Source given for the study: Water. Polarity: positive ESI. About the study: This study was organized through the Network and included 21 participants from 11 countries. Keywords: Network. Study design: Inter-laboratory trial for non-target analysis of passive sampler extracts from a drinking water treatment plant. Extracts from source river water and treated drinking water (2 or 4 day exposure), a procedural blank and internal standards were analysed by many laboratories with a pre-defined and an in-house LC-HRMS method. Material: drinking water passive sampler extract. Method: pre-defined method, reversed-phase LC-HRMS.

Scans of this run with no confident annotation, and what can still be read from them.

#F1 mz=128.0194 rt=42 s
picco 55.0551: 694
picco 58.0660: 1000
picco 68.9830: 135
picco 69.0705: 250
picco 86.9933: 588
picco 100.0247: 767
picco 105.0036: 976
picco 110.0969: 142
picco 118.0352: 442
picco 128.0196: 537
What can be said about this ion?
Likely magnesium adduct ion: MgC3H6NO3+.

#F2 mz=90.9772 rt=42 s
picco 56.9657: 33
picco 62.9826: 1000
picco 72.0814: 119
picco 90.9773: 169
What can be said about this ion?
Reads as inorganic or metal-containing ion.

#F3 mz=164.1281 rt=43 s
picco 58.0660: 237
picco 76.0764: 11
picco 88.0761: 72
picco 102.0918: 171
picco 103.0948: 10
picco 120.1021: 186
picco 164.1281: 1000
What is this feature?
[M]+ of C7H18NO3, probably tris(2-hydroxyethyl)-methylazanium, C[N+](CCO)(CCO)CCO.
Peak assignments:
58.0660: C3H8N+ (loss of C4H10O3)
76.0764: C3H10NO+ (loss of C4H8O2)
88.0761: C4H10NO+ (loss of C3H8O2)
102.0918: C5H12NO+ (loss of C2H6O2)
120.1021: C5H14NO2+ (loss of C2H4O)
164.1281: precursor
Ranked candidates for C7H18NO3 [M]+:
tris(2-hydroxyethyl)-methylazanium, C[N+](CCO)(CCO)CCO (0.75)
other (0.25)

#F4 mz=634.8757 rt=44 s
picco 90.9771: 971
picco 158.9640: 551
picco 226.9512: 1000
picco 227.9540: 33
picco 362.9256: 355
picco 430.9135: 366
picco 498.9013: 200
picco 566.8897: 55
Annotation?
Reads as inorganic or metal-containing ion.

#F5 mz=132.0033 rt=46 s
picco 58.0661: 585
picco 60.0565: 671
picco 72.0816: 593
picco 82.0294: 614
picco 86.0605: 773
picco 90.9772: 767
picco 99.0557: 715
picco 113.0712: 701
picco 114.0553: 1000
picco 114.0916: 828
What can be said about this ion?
Unassigned.

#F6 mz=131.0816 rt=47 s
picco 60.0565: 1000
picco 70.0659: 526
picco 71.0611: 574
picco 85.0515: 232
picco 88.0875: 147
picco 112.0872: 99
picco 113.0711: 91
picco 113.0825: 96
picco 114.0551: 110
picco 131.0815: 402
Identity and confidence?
Ion C5H11N2O2+, likely [M+H]+ of C5H10N2O2; structure open.
Peak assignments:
70.0659: C4H8N+ (loss of CH3NO2)
71.0611: C3H7N2+ (loss of C2H4O2)
113.0711: C5H9N2O+ (loss of H2O)
114.0551: C5H8NO2+ (loss of NH3)
131.0815: precursor

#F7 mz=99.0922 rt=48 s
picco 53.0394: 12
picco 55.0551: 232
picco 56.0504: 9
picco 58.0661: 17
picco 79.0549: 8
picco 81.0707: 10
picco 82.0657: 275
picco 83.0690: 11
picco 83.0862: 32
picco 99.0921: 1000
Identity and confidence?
Neutral losses: NH3 to 82.0657. Fragments with one fitting formula: 82.0657 C5H8N+.

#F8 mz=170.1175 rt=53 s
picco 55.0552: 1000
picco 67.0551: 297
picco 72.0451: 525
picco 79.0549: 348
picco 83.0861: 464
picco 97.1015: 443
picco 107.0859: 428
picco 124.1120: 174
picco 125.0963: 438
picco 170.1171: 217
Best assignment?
Ion C9H16NO2+, likely [M+H]+ of C9H15NO2; structure open.
Peak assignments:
55.0552: C4H7+ (loss of C5H9NO2)
67.0551: C5H7+ (loss of C4H9NO2)
72.0451: C3H6NO+ (loss of C6H10O)
79.0549: C6H7+ (loss of C3H9NO2)
83.0861: C6H11+ (loss of C3H5NO2)
97.1015: C7H13+ (loss of C2H3NO2)
107.0859: C8H11+ (loss of CH5NO2)
124.1120: C8H14N+ (loss of CH2O2)
125.0963: C8H13O+ (loss of CH3NO)
170.1171: precursor

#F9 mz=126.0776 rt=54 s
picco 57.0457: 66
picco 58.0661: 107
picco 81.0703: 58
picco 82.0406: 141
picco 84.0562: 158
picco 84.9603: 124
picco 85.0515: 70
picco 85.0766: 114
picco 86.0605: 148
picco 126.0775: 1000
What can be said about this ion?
Tentative composition C4H8N5+. This spectrum alone may not be enough to confirm it.

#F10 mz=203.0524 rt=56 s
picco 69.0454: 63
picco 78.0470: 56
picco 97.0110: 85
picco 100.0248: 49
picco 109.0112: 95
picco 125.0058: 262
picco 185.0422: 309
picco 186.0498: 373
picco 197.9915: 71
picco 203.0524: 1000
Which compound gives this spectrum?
[M+H]+ of C12H10OS; best candidate, uncertain: Diphenylsulfoxide, [O-][S+](c1ccccc1)c1ccccc1. Class: Benzene and substituted derivatives.
Peak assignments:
78.0470: C6H6+•
97.0110: C5H5S+ (loss of C7H6O)
109.0112: C6H5S+ (loss of C6H6O)
125.0058: C6H5OS+ (loss of C6H6)
185.0422: C12H9S+ (loss of H2O)
186.0498: C12H10S+•
203.0524: precursor
Ranked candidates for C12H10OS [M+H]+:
Diphenylsulfoxide, [O-][S+](c1ccccc1)c1ccccc1 (0.57)
other (0.43)

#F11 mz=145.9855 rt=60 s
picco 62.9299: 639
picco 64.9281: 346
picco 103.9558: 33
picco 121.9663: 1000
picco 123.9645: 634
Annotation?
Reads as inorganic or metal-containing ion.

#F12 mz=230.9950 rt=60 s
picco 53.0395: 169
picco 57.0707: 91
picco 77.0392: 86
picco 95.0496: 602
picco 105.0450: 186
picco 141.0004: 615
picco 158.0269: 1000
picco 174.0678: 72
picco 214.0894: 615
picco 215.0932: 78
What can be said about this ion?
Fragments with one fitting formula: 95.0496 C6H7O+.

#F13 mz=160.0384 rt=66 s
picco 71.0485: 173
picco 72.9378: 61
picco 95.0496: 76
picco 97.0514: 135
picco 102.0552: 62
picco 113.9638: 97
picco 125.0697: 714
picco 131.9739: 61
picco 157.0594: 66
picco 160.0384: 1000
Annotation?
Fragments with one fitting formula: 97.0514 C3H5N4+, 95.0496 C6H7O+.

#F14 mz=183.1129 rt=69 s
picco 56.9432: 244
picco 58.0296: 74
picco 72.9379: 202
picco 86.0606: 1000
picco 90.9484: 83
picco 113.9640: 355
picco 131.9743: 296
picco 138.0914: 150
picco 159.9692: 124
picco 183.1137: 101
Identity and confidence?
Tentative composition C9H15N2O2+.

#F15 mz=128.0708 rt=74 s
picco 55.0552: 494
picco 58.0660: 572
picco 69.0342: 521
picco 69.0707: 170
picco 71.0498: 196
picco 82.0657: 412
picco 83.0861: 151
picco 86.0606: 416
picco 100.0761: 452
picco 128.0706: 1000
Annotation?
Ion C6H10NO2+, likely [M+H]+ of C6H9NO2; structure open.
Peak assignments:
55.0552: C4H7+ (loss of C2H3NO2)
58.0660: C3H8N+ (loss of C3H2O2)
69.0342: C4H5O+ (loss of C2H5NO)
69.0707: C5H9+ (loss of CHNO2)
71.0498: C4H7O+ (loss of C2H3NO)
82.0657: C5H8N+ (loss of CH2O2)
86.0606: C4H8NO+ (loss of C2H2O)
100.0761: C5H10NO+ (loss of CO)
128.0706: precursor

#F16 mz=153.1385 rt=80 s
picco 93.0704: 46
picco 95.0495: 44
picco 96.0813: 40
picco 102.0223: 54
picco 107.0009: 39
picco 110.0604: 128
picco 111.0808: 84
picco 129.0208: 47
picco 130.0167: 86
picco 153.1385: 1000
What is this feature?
Tentative composition C9H17N2+. This spectrum alone may not be enough to confirm it.

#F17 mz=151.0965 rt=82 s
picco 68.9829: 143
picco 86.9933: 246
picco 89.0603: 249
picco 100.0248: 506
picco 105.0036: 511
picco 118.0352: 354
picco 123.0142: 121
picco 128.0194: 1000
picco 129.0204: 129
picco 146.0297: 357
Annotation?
Tentative composition C6H15O4+. Much of the strong signal is not assigned to this ion.

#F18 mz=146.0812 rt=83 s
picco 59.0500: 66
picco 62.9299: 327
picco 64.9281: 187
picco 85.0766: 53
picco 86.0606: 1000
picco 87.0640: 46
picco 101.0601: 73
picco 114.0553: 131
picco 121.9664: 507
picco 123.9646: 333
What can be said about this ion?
Ion C6H12NO3+, likely [M+H]+ of C6H11NO3; structure open. Much of the strong signal is not assigned to this ion.

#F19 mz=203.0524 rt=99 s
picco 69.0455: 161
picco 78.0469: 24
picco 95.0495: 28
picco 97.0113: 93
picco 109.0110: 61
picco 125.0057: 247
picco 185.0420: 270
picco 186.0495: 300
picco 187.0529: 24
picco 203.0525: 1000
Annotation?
[M+H]+ of C12H10OS; best candidate, uncertain: Diphenylsulfoxide, [O-][S+](c1ccccc1)c1ccccc1. Class: Benzene and substituted derivatives.
Peak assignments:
95.0495: C6H7O+ (loss of C6H4S)
97.0113: C5H5S+ (loss of C7H6O)
109.0110: C6H5S+ (loss of C6H6O)
125.0057: C6H5OS+ (loss of C6H6)
185.0420: C12H9S+ (loss of H2O)
186.0495: C12H10S+•
203.0525: precursor
Ranked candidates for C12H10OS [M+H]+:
Diphenylsulfoxide, [O-][S+](c1ccccc1)c1ccccc1 (0.58)
other (0.42)

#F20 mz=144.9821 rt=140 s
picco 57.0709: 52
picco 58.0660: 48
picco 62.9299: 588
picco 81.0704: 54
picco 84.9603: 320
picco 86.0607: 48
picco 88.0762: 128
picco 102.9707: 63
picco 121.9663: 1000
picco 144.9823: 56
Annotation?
Likely iron adduct ion: FeC3H7NO2+.

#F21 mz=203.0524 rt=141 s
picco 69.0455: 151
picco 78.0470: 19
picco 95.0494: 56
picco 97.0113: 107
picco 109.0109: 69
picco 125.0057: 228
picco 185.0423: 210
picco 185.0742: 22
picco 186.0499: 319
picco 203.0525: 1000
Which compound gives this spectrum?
[M+H]+ of C12H10OS; best candidate, uncertain: Diphenylsulfoxide, [O-][S+](c1ccccc1)c1ccccc1. Class: Benzene and substituted derivatives.
Peak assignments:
95.0494: C6H7O+ (loss of C6H4S)
97.0113: C5H5S+ (loss of C7H6O)
109.0109: C6H5S+ (loss of C6H6O)
125.0057: C6H5OS+ (loss of C6H6)
185.0423: C12H9S+ (loss of H2O)
186.0499: C12H10S+•
203.0525: precursor
Ranked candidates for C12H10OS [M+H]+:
Diphenylsulfoxide, [O-][S+](c1ccccc1)c1ccccc1 (0.58)
other (0.42)

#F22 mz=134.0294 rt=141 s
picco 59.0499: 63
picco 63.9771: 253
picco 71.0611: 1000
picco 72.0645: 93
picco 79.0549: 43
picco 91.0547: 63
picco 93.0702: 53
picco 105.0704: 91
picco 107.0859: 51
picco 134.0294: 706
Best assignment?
No annotation.

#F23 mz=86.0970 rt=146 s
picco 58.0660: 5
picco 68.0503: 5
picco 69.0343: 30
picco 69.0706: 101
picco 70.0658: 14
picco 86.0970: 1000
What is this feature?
Tentative composition C5H12N+.
Peak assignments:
58.0660: C3H8N+ (loss of C2H4)
69.0706: C5H9+ (loss of NH3)
70.0658: C4H8N+ (loss of CH4)
86.0970: precursor
Ranked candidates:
Piperidine, C1CCNCC1 as [M+H]+ (0.14)
methyl-methylidene-propan-2-ylazanium, C=[N+](C)C(C)C as [M]+ (0.08)
2-methylbutan-1-imine, CCC(C)C=N as [M+H]+ (0.03)
other (0.75)

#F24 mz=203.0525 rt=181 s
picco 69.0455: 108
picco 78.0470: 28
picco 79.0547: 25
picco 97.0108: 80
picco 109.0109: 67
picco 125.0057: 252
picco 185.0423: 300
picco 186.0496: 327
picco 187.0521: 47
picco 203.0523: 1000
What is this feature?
[M+H]+ of C12H10OS; best candidate, uncertain: Diphenylsulfoxide, [O-][S+](c1ccccc1)c1ccccc1. Class: Benzene and substituted derivatives.
Peak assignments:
79.0547: C6H7+ (loss of C6H4OS)
97.0108: C5H5S+ (loss of C7H6O)
109.0109: C6H5S+ (loss of C6H6O)
125.0057: C6H5OS+ (loss of C6H6)
185.0423: C12H9S+ (loss of H2O)
186.0496: C12H10S+•
203.0523: precursor
Ranked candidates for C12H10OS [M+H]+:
Diphenylsulfoxide, [O-][S+](c1ccccc1)c1ccccc1 (0.58)
other (0.42)

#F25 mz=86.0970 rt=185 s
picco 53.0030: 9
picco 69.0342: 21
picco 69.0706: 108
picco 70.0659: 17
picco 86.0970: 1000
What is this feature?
Tentative composition C5H12N+.
Peak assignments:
69.0706: C5H9+ (loss of NH3)
70.0659: C4H8N+ (loss of CH4)
86.0970: precursor
Ranked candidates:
Piperidine, C1CCNCC1 as [M+H]+ (0.14)
methyl-methylidene-propan-2-ylazanium, C=[N+](C)C(C)C as [M]+ (0.08)
2-methylbutan-1-imine, CCC(C)C=N as [M+H]+ (0.03)
other (0.75)

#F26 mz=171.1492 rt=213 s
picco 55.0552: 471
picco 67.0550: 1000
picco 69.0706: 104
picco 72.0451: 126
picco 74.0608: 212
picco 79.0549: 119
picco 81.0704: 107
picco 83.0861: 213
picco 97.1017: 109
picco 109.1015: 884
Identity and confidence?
Ion C9H19N2O+, likely [M+H]+ of C9H18N2O; structure open.
Peak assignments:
55.0552: C4H7+ (loss of C5H12N2O)
67.0550: C5H7+ (loss of C4H12N2O)
69.0706: C5H9+ (loss of C4H10N2O)
72.0451: C3H6NO+ (loss of C6H13N)
74.0608: C3H8NO+ (loss of C6H11N)
79.0549: C6H7+ (loss of C3H12N2O)
81.0704: C6H9+ (loss of C3H10N2O)
83.0861: C6H11+ (loss of C3H8N2O)
97.1017: C7H13+ (loss of C2H6N2O)
109.1015: C8H13+ (loss of CH6N2O)

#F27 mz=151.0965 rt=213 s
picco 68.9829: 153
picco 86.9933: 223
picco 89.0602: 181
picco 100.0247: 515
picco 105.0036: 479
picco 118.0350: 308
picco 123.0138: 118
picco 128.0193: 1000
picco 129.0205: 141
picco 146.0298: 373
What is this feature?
Tentative composition C6H15O4+. Much of the strong signal is not assigned to this ion.

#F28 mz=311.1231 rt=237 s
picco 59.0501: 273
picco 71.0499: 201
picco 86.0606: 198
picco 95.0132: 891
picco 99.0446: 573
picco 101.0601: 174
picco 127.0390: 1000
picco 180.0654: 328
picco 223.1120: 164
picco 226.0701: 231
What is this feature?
Tentative composition C14H19N2O6+.
Peak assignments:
59.0501: C3H7O+
71.0499: C4H7O+
86.0606: C4H8NO+
95.0132: C5H3O2+
99.0446: C5H7O2+
101.0601: C5H9O2+
127.0390: C6H7O3+ (loss of C8H12N2O3)
180.0654: C9H10NO3+ (loss of C5H9NO3)

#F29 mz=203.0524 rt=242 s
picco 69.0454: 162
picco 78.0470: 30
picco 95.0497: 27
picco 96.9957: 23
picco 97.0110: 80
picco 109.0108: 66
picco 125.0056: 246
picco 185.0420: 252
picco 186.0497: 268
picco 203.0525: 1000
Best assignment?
[M+H]+ of C12H10OS; best candidate, uncertain: Diphenylsulfoxide, [O-][S+](c1ccccc1)c1ccccc1.
Peak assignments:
78.0470: C6H6+•
95.0497: C6H7O+ (loss of C6H4S)
97.0110: C5H5S+ (loss of C7H6O)
109.0108: C6H5S+ (loss of C6H6O)
125.0056: C6H5OS+ (loss of C6H6)
185.0420: C12H9S+ (loss of H2O)
186.0497: C12H10S+•
203.0525: precursor
Ranked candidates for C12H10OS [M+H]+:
Diphenylsulfoxide, [O-][S+](c1ccccc1)c1ccccc1 (0.58)
other (0.42)

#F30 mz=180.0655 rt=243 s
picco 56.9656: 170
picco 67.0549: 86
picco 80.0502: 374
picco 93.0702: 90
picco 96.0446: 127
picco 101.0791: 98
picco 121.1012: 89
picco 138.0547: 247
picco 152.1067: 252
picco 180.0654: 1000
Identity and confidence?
Neutral losses: C2H2O to 138.0547. Fragments with one fitting formula: 96.0446 C5H6NO+, 93.0702 C7H9+.

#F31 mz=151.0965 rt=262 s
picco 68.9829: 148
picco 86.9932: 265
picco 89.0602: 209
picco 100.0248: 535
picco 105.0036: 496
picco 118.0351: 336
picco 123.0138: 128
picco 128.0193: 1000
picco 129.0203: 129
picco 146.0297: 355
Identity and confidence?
Composition C6H15O4+; not identified further. Much of the strong signal is not assigned to this ion.

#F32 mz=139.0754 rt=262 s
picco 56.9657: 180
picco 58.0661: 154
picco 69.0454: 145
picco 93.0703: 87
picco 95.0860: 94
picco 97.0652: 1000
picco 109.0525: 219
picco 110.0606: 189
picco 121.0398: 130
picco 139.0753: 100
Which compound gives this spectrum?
Ion C8H11O2+, likely [M+H]+ of C8H10O2; structure open.

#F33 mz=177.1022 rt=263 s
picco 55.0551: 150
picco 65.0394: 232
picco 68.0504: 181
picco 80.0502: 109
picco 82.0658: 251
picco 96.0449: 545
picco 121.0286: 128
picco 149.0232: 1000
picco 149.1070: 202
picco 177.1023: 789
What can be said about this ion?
Tentative composition C10H13N2O+.
Peak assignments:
55.0551: C4H7+ (loss of C6H6N2O)
65.0394: C5H5+ (loss of C5H8N2O)
68.0504: C4H6N+ (loss of C6H7NO)
80.0502: C5H6N+ (loss of C5H7NO)
82.0658: C5H8N+ (loss of C5H5NO)
96.0449: C5H6NO+ (loss of C5H7N)
149.1070: C9H13N2+ (loss of CO)
177.1023: precursor

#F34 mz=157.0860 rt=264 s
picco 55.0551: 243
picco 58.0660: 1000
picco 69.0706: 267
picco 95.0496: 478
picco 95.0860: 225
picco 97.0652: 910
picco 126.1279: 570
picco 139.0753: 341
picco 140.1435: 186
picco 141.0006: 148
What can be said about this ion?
Neutral losses: H2O to 139.0753, C2H4O2 to 97.0652. Fragments with one fitting formula: 97.0652 C6H9O+, 95.0860 C7H11+, 95.0496 C6H7O+.
